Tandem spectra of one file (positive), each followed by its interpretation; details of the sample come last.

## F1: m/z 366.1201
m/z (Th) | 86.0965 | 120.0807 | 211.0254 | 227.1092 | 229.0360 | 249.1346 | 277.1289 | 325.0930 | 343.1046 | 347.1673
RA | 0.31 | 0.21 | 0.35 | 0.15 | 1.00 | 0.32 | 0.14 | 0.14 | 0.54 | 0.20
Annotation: Low-mass fragments fit 120.0807 C8H10N+, 86.0965 C5H12N+. Often a marker: 120.0807 (phenylalanine immonium), 86.0965 (leucine or isoleucine immonium); isomers are possible. RT = 98 s

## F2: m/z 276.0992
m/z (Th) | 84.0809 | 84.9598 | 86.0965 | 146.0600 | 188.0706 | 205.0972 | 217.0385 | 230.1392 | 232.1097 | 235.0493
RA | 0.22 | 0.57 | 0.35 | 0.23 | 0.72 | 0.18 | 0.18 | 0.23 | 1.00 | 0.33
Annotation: Neutral losses: CO2 to 232.1097. Low-mass fragments fit 86.0965 C5H12N+, 84.0809 C5H10N+. Often a marker: 86.0965 (leucine or isoleucine immonium), 84.0809 (lysine or pipecolate immonium); isomers are possible. RT = 98 s

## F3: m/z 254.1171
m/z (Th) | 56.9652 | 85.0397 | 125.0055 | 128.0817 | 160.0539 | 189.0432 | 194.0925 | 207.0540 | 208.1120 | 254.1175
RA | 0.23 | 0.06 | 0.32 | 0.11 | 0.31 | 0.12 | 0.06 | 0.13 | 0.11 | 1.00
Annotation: Neutral losses: CH2O2 to 208.1120. RT = 99 s

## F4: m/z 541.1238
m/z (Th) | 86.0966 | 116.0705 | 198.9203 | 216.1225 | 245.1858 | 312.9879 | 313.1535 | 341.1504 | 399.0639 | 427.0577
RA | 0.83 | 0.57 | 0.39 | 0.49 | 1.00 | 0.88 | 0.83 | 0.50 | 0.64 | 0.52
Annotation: Low-mass fragments fit 116.0705 C5H10NO2+, 86.0966 C5H12N+. Often a marker: 86.0966 (leucine or isoleucine immonium); isomers are possible. RT = 99 s

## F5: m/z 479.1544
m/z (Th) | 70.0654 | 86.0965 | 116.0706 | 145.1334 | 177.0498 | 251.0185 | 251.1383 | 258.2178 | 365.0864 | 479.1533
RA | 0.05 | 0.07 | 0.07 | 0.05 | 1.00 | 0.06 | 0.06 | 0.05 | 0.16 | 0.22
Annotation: Low-mass fragments fit 116.0706 C5H10NO2+, 86.0965 C5H12N+. RT = 100 s

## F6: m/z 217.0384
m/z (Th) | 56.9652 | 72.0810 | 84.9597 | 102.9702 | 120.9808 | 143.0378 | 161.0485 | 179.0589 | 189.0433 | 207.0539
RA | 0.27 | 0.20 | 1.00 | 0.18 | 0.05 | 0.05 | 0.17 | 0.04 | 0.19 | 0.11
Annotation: Probably not a sample metabolite as such: calcium adduct ion, CaC7H13O5+. RT = 101 s

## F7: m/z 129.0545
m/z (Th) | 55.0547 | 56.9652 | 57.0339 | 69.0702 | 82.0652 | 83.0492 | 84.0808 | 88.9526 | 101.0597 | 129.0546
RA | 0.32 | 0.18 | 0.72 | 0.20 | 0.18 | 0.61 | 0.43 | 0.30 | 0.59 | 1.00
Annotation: Neutral losses: CO to 101.0597, CH2O2 to 83.0492, C2H2O3 to 55.0547. Low-mass fragments fit 101.0597 C5H9O2+, 83.0492 C5H7O+, 69.0702 C5H9+, 57.0339 C3H5O+, 55.0547 C4H7+. RT = 102 s

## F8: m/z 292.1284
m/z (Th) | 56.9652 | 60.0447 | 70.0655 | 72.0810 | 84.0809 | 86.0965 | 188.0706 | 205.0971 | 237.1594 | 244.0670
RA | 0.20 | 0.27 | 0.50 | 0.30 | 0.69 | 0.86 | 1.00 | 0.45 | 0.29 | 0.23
assignment | - | C2H6NO+ | C4H8N+ | C4H10N+ | C5H10N+ | C5H12N+ | C11H10NO2+ (loss of C3H8N2O2) | C11H13N2O2+ (loss of C3H5NO2) | - | -
Annotation: Tentatively NC(CO)C(=O)NC(Cc1c[nH]c2ccccc12)C(=O)O or a related isomer (C14H17N3O4, [M+H]+). RT = 102 s.
Candidates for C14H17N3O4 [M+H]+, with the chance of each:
  NC(CO)C(=O)NC(Cc1c[nH]c2ccccc12)C(=O)O, p=0.50
  not listed, p=0.50

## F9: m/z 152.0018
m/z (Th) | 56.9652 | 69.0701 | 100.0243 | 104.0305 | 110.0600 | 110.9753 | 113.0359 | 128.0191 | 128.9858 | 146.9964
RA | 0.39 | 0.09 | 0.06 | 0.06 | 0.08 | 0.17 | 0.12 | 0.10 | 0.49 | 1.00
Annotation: Likely metal adduct ion. RT = 103 s

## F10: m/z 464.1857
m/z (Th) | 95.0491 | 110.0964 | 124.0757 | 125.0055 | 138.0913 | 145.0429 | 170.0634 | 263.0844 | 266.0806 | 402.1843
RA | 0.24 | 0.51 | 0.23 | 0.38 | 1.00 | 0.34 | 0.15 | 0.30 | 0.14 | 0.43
assignment | C6H7O+ | C7H12N+ | C7H10NO+ | C6H5OS+ | C8H12NO+ | C5H9N2OS+ | C8H12NOS+ | C13H15N2O2S+ | - | C21H28N3O3S+ (loss of CH2O3)
Annotation: Ion formula probably C22H30N3O6S+. RT = 103 s

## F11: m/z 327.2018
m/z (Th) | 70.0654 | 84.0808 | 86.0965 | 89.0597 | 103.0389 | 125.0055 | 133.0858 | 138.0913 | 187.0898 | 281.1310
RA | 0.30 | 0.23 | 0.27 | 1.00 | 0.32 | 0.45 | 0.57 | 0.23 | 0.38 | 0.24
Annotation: Low-mass fragments fit 138.0913 C8H12NO+, 103.0389 C4H7O3+, 89.0597 C4H9O2+, 86.0965 C5H12N+, 84.0808 C5H10N+, 70.0654 C4H8N+. Often a marker: 89.0597 (polyethylene glycol unit), 86.0965 (leucine or isoleucine immonium), 84.0808 (lysine or pipecolate immonium); isomers are possible. RT = 104 s

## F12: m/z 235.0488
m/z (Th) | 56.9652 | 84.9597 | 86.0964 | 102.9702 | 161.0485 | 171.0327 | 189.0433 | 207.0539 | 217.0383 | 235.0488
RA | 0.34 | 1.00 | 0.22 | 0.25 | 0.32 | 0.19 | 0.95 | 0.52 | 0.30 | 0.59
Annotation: Probably not a sample metabolite as such: calcium adduct ion, CaC7H15O6+. RT = 105 s

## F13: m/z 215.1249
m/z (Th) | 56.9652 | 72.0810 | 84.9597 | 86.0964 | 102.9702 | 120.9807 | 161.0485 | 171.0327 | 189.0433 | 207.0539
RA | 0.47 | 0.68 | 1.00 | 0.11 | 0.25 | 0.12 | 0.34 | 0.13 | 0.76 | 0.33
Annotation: Likely inorganic or metal-containing ion. This scan alone may not settle the call. RT = 106 s

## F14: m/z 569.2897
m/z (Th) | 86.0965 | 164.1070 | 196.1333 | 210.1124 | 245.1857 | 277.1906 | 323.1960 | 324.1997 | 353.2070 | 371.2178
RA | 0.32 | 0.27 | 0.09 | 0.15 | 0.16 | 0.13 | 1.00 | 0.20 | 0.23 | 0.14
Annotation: Neutral losses: C12H20O10 to 245.1857. Low-mass fragments fit 164.1070 C10H14NO+, 86.0965 C5H12N+. Often a marker: 86.0965 (leucine or isoleucine immonium); isomers are possible. Tentative formulas, best first: C28H45N2O8S+ (100% of fragment height). RT = 107 s

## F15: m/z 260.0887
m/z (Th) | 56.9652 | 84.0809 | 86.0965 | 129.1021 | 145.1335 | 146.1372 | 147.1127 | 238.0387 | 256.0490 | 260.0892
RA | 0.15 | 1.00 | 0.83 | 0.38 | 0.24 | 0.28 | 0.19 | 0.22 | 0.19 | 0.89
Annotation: Low-mass fragments fit 129.1021 C6H13N2O+, 86.0965 C5H12N+, 84.0809 C5H10N+. Often a marker: 86.0965 (leucine or isoleucine immonium), 84.0809 (lysine or pipecolate immonium); isomers are possible. RT = 107 s

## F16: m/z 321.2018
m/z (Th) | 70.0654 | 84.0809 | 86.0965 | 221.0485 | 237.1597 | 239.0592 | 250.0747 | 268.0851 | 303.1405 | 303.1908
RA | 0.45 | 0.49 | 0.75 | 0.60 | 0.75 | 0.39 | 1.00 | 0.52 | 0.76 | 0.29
assignment | C4H8N+ | C5H10N+ | C5H12N+ | - | C13H21N2O2+ (loss of CH8O4) | - | - | - | - | C14H27N2O5+ (loss of H2O)
Annotation: Ion formula probably C14H29N2O6+. This ion alone may not settle the call. RT = 107 s

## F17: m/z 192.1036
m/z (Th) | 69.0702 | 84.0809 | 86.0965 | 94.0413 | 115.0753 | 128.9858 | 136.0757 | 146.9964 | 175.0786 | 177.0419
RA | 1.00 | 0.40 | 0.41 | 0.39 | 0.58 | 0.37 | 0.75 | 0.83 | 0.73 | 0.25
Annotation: Low-mass fragments fit 136.0757 C8H10NO+, 115.0753 C6H11O2+, 86.0965 C5H12N+, 84.0809 C5H10N+, 69.0702 C5H9+. Often a marker: 136.0757 (tyrosine immonium), 86.0965 (leucine or isoleucine immonium), 84.0809 (lysine or pipecolate immonium); isomers are possible. RT = 107 s

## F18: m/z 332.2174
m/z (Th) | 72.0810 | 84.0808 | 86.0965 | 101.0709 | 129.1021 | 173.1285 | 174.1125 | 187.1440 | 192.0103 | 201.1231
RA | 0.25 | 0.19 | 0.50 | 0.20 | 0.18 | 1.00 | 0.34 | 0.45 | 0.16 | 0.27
assignment | C4H10N+ | C5H10N+ | C5H12N+ | C4H9N2O+ | C6H13N2O+ | C8H17N2O2+ (loss of C7H13NO3) | C8H16NO3+ (loss of C7H14N2O2) | C9H19N2O2+ (loss of C6H11NO3) | - | C9H17N2O3+ (loss of C6H13NO2)
Annotation: C15H30N3O5+; most likely C15H29N3O5 as [M+H]+. No structure assigned. RT = 107 s.
Candidates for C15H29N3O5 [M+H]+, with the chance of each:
  Thr-Val-Leu, CC(C)CC(NC(=O)C(NC(=O)C(N)C(C)O)C(C)C)C(=O)O, p=0.20
  Thr-Val-Ile, CCC(C)C(NC(=O)C(NC(=O)C(N)C(C)O)C(C)C)C(=O)O, p=0.14
  not listed, p=0.66

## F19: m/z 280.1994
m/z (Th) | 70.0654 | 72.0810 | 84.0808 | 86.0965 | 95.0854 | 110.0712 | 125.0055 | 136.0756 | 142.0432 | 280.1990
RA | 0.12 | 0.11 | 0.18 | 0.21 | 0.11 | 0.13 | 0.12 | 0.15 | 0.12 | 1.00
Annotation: Low-mass fragments fit 95.0854 C7H11+, 86.0965 C5H12N+, 84.0808 C5H10N+, 72.0810 C4H10N+, 70.0654 C4H8N+. Often a marker: 86.0965 (leucine or isoleucine immonium), 84.0808 (lysine or pipecolate immonium), 70.0654 (proline immonium); isomers are possible. RT = 108 s

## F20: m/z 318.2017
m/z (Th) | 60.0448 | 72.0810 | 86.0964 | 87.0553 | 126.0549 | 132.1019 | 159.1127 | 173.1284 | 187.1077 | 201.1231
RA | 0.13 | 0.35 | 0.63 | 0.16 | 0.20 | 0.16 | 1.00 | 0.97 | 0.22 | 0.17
assignment | C2H6NO+ | C4H10N+ | C5H12N+ | C3H7N2O+ | C6H8NO2+ (loss of C8H20N2O3) | C6H14NO2+ (loss of C8H14N2O3) | C7H15N2O2+ (loss of C7H13NO3) | C8H17N2O2+ (loss of C6H11NO3) | C8H15N2O3+ (loss of C6H13NO2) | C9H17N2O3+ (loss of C5H11NO2)
Annotation: Tentatively Ser-Val-Leu, CC(C)CC(NC(=O)C(NC(=O)C(N)CO)C(C)C)C(=O)O or a related isomer (C14H27N3O5, [M+H]+). Likely class: Carboxylic acids and derivatives. RT = 108 s.
Candidates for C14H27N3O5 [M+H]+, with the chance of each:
  Ser-Val-Ile, CCC(C)C(NC(=O)C(NC(=O)C(N)CO)C(C)C)C(=O)O, p=0.20
  Ser-Val-Leu, CC(C)CC(NC(=O)C(NC(=O)C(N)CO)C(C)C)C(=O)O, p=0.15
  Ser-Leu-Val, CC(C)CC(NC(=O)C(N)CO)C(=O)NC(C(=O)O)C(C)C, p=0.07
  not listed, p=0.58

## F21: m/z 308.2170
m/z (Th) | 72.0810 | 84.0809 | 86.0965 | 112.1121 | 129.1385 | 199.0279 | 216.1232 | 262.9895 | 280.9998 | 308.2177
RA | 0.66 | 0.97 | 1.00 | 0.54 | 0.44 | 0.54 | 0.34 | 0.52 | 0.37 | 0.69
assignment | C4H10N+ | C5H10N+ | C5H12N+ | C7H14N+ (loss of C6H16N2O5) | C7H17N2+ (loss of C6H13NO5) | - | C10H18NO4+ (loss of C3H12N2O) | - | - | precursor
Annotation: Ion formula probably C13H30N3O5+. The call may need more than this one scan. RT = 109 s

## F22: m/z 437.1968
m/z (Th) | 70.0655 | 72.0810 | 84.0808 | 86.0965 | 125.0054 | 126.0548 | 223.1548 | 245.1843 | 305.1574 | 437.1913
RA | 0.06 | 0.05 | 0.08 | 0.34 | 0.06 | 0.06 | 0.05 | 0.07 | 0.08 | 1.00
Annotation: Low-mass fragments fit 126.0548 C6H8NO2+, 86.0965 C5H12N+, 84.0808 C5H10N+, 72.0810 C4H10N+, 70.0655 C4H8N+. Often a marker: 86.0965 (leucine or isoleucine immonium), 84.0808 (lysine or pipecolate immonium), 70.0655 (proline immonium); isomers are possible. RT = 109 s

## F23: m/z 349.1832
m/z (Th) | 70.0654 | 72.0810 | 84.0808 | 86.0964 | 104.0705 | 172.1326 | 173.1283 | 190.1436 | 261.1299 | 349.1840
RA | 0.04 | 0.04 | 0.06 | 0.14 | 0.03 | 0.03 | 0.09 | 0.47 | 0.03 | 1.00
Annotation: Low-mass fragments fit 173.1283 C8H17N2O2+, 104.0705 C4H10NO2+, 86.0964 C5H12N+, 84.0808 C5H10N+, 72.0810 C4H10N+, 70.0654 C4H8N+. Often a marker: 86.0964 (leucine or isoleucine immonium); isomers are possible. Tentative formulas, best first: C12H25N6O6+ (90% of fragment height). RT = 111 s

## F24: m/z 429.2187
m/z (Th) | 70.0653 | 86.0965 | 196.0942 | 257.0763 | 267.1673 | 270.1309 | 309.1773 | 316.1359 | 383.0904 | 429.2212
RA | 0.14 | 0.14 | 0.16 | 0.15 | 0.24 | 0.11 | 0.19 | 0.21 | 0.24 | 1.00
assignment | C4H8N+ | C5H12N+ | C8H15NNaO3+ | - | C12H24N2NaO3+ (loss of C6H10O5) | C11H21NNaO5+ (loss of C7H13NO3) | C14H26N2NaO4+ (loss of C4H8O4) | C12H23NNaO7+ (loss of C6H11NO) | - | precursor
Annotation: Ion formula probably C18H34N2NaO8+. This scan alone may not settle the call. RT = 111 s

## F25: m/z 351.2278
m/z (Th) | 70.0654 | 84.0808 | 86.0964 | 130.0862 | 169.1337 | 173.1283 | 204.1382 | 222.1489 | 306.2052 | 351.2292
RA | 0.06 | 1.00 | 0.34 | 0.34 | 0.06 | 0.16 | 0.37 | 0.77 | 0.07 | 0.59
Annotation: Tentative formulas, best first: C19H31N2O4+ (82% of fragment height). If right, neutral C19H30N2O4, [M+H]+. If C19H31N2O4+: main product ions: 306.2052 C18H28NO3+, 222.1489 C13H20NO2+, 204.1382 C13H18NO+, 173.1283 C8H17N2O2+, 169.1337 C9H17N2O+, 130.0862 C6H12NO2+, 86.0964 C5H12N+, 84.0808 C5H10N+, 70.0654 C4H8N+. RT = 111 s

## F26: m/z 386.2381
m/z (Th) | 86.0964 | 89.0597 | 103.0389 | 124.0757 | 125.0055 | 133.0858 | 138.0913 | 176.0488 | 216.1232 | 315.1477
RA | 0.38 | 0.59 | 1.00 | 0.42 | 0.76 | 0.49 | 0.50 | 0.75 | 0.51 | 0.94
assignment | - | C4H9O2+ | C4H7O3+ | - | - | - | - | - | - | -
Annotation: The ion is C16H36NO9+. This scan alone may not settle the call. RT = 112 s

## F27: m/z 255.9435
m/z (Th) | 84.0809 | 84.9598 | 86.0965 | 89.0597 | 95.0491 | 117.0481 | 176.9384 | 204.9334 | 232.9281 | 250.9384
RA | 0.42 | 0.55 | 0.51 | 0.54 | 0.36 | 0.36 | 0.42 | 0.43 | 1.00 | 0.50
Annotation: Likely inorganic or metal-containing ion. This scan alone may not settle the call. RT = 112 s

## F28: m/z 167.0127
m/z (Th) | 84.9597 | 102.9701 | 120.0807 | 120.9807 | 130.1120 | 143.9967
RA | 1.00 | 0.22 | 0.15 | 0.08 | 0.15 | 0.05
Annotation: Probably not a sample metabolite as such: calcium adduct ion, CaC5H7N2O2+. RT = 113 s

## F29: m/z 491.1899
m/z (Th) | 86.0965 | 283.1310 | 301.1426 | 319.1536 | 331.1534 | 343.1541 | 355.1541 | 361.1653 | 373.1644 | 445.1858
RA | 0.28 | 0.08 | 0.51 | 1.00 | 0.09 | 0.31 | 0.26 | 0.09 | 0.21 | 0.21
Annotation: Neutral losses: CH2O2 to 445.1858. Low-mass fragments fit 86.0965 C5H12N+. Often a marker: 86.0965 (leucine or isoleucine immonium); isomers are possible. RT = 114 s

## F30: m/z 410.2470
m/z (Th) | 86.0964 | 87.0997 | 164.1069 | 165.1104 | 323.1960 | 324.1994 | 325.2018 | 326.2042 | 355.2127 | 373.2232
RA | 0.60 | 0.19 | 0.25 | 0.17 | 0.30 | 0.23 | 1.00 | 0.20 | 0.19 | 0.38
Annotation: Low-mass fragments fit 164.1069 C10H14NO+, 86.0964 C5H12N+. Often a marker: 86.0964 (leucine or isoleucine immonium); isomers are possible. RT = 115 s

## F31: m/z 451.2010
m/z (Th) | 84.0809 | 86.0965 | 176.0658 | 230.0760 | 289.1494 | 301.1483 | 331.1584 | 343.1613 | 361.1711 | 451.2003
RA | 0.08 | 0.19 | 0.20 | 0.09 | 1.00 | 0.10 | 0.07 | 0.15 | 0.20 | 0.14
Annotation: Neutral losses: C6H10O5 to 289.1494. Low-mass fragments fit 86.0965 C5H12N+, 84.0809 C5H10N+. Often a marker: 86.0965 (leucine or isoleucine immonium); isomers are possible. Tentative formulas, best first: C21H31N4O5S+ (93% of fragment height). RT = 115 s

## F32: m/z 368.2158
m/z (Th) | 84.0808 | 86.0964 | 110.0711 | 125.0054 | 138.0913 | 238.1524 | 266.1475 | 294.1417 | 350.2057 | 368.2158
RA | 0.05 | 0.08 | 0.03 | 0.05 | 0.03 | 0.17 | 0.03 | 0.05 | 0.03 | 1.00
assignment | C5H10N+ | C5H12N+ | C5H8N3+ | - | C8H12NO+ | C10H21N3NaO2+ (loss of C6H10O3) | C11H21N3NaO3+ (loss of C5H10O2) | C12H21N3NaO4+ (loss of C4H10O) | C16H29N3NaO4+ (loss of H2O) | precursor
Annotation: Ion formula probably C16H31N3NaO5+. RT = 116 s.
Candidates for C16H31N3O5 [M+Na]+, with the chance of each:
  CCCCCNC(=O)CNC(=O)CCNC(=O)C(O)C(C)(C)CO, p=0.21
  CC(C)(CO)C(O)C(=O)NCCC(=O)NCCCN1CCOCC1, p=0.05
  not listed, p=0.74

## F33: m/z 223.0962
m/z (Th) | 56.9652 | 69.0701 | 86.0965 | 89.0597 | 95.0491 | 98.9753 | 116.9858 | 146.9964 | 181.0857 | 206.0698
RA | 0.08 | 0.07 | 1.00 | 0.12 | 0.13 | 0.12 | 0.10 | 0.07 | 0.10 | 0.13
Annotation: Neutral losses: NH3 to 206.0698. Low-mass fragments fit 95.0491 C6H7O+, 89.0597 C4H9O2+, 86.0965 C5H12N+, 69.0701 C5H9+. Often a marker: 86.0965 (leucine or isoleucine immonium); isomers are possible. RT = 118 s

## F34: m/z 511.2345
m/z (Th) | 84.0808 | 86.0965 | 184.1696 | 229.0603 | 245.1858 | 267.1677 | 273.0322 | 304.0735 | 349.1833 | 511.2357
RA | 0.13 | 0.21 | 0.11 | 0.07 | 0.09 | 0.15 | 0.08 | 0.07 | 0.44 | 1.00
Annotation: Neutral losses: C6H10O5 to 349.1833. Low-mass fragments fit 86.0965 C5H12N+, 84.0808 C5H10N+. Often a marker: 86.0965 (leucine or isoleucine immonium), 84.0808 (lysine or pipecolate immonium); isomers are possible. RT = 121 s

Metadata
Sample origin: Homo sapiens
Acquired on: Q Exactive
Study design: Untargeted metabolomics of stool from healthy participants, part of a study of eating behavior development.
Run details: method: C18 RP-UHPLC, Q Exactive, positive mode; material: stool; clinical group: healthy; extract: ethanol-water (9:1)
Data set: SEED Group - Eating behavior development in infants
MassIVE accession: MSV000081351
